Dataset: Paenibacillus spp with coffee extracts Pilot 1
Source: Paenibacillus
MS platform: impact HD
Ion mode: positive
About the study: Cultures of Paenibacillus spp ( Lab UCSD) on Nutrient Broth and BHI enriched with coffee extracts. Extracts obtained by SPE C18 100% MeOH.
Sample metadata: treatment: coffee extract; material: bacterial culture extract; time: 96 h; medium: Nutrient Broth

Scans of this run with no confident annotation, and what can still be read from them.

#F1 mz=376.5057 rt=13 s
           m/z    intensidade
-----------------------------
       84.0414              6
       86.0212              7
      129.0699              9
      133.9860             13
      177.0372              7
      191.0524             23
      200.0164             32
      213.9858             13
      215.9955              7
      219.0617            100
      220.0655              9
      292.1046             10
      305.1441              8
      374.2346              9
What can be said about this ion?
Reads as inorganic or metal-containing ion. A better scan would help confirm this.

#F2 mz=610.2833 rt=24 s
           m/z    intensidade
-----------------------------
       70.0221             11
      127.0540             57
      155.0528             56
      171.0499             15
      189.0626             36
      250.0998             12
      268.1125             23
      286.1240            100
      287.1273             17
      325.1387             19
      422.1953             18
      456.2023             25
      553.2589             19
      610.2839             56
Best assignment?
Fragments with one fitting formula: 127.0540 C10H7+. No confident formula. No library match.

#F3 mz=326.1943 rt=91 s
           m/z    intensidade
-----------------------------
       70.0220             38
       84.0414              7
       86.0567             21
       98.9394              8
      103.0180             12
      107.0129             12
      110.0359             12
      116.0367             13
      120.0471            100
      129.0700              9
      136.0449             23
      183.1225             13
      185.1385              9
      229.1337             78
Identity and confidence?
No confident formula. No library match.

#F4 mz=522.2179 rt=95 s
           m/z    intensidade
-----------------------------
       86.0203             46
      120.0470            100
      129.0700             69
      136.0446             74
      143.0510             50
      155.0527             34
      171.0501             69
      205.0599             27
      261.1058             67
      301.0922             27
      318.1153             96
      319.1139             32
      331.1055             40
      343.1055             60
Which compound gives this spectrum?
No confident formula. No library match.

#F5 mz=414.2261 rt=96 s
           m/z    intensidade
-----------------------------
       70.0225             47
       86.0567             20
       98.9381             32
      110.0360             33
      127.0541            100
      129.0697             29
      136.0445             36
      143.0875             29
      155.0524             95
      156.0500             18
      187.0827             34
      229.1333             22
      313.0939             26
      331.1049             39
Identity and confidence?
Fragments with one fitting formula: 127.0541 C10H7+. No confident formula. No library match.

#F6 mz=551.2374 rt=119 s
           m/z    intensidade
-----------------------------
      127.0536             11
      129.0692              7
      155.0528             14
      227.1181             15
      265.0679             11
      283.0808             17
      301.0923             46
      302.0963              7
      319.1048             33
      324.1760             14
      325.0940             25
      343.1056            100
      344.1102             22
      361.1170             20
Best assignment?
Fragments with one fitting formula: 127.0536 C10H7+. No confident formula. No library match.

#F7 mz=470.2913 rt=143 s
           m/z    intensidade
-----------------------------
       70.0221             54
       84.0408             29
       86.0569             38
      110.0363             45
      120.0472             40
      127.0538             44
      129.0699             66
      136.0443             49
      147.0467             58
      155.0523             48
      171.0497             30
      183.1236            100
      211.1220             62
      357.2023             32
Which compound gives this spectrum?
Fragments with one fitting formula: 127.0538 C10H7+. No confident formula. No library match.

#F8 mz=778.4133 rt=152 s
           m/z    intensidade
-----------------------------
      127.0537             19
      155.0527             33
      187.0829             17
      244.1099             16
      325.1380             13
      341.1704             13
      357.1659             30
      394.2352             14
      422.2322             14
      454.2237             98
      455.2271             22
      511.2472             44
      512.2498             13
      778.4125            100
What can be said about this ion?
Fragments with one fitting formula: 127.0537 C10H7+. No confident formula. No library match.

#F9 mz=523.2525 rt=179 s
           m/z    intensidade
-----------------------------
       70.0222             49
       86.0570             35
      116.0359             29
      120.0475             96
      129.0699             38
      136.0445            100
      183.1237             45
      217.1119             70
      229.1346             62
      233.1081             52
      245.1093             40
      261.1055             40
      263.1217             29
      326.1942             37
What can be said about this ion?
No confident formula. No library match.

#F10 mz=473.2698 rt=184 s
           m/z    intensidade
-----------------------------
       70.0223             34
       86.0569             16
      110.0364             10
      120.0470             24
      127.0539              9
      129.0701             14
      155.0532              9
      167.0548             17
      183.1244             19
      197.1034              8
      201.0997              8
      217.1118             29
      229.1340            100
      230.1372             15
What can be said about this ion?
Fragments with one fitting formula: 127.0539 C10H7+. No confident formula. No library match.

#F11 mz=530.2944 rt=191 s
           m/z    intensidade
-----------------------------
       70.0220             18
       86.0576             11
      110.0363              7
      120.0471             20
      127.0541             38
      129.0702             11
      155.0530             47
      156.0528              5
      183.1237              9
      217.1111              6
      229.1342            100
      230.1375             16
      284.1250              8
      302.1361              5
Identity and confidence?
Fragments with one fitting formula: 127.0541 C10H7+. No confident formula. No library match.

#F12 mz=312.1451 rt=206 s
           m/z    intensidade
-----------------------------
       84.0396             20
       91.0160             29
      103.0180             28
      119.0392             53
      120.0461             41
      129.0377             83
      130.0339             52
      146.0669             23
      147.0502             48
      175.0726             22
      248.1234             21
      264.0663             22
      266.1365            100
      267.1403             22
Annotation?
Best ion formula, uncertain: C15H22NO6+. A better scan would help confirm this. Much of the strong signal is not assigned to this ion.

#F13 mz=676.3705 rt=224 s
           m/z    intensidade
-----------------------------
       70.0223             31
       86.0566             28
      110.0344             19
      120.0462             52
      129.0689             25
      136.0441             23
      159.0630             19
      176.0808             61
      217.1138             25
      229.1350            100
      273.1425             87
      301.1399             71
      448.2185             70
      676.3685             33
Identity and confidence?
Fragments with one fitting formula: 110.0344 C4H4N3O+. No confident formula. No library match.
